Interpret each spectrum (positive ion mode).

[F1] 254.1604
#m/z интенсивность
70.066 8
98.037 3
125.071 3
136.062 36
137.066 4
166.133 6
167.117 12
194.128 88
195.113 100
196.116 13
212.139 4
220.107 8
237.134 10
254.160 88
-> Unassigned. Retention time: 263 s.

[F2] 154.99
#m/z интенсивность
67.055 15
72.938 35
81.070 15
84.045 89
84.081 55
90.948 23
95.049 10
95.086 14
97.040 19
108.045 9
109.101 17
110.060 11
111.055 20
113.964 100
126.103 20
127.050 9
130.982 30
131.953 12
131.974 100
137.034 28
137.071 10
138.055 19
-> Probably not a sample metabolite as such: iron adduct ion, FeC4H7N2O+. This scan alone may not settle the call. Retention time: 264 s.

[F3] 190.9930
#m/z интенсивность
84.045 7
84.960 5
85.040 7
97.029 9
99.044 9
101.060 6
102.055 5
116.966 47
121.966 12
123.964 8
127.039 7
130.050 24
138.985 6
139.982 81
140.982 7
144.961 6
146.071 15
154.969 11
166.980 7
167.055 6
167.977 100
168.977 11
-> Likely inorganic or metal-containing ion. Retention time: 261 s.

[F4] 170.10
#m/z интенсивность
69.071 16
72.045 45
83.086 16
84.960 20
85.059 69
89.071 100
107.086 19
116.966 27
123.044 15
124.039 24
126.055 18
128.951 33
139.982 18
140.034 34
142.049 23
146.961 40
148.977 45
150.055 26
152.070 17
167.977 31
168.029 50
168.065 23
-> Fragments with one fitting formula: 107.086 C8H11+, 89.071 C3H9N2O+, 83.086 C6H11+, 69.071 C5H9+. Retention time: 264 s.

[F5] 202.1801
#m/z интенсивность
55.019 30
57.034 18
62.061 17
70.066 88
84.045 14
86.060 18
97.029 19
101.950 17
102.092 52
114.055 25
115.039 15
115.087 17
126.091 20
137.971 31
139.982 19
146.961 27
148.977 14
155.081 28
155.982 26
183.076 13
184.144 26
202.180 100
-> Fragments with one fitting formula: 102.092 C5H12NO+, 86.060 C4H8NO+, 70.066 C4H8N+, 62.061 C2H8NO+, 57.034 C3H5O+. Retention time: 262 s.

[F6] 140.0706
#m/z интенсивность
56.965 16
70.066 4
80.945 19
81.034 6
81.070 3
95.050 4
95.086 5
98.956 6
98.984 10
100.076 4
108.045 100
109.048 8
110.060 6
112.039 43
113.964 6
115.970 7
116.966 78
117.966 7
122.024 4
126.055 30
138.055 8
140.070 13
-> Fragments with one fitting formula: 112.039 C5H6NO2+, 108.045 C6H6NO+, 81.034 C5H5O+. Retention time: 266 s.

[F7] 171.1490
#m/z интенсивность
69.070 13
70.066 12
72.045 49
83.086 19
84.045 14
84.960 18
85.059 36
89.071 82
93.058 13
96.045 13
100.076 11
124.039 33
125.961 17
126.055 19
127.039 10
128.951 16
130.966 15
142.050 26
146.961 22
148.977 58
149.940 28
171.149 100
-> Fragments with one fitting formula: 100.076 C5H10NO+, 89.071 C3H9N2O+, 84.045 C4H6NO+, 83.086 C6H11+, 72.045 C3H6NO+, 70.066 C4H8N+, 69.070 C5H9+. Retention time: 259 s.

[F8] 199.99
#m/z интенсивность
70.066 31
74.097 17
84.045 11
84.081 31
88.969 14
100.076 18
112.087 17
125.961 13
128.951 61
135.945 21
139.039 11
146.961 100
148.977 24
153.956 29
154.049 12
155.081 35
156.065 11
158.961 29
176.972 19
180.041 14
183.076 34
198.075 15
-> Likely inorganic or metal-containing ion. This scan alone may not settle the call. Retention time: 262 s.

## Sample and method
Organism or sample type: Nostoc punctiforme
MS platform: Q Exactive
Preparation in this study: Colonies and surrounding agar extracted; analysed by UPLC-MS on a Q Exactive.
Extract: colony and surrounding agar
Strain: ATCC 29133 (PCC 73102)
Genotype: wild type
Medium: BG110 agar (no nitrogen)
Data set: Nostoc punctiforme ATCC 29133
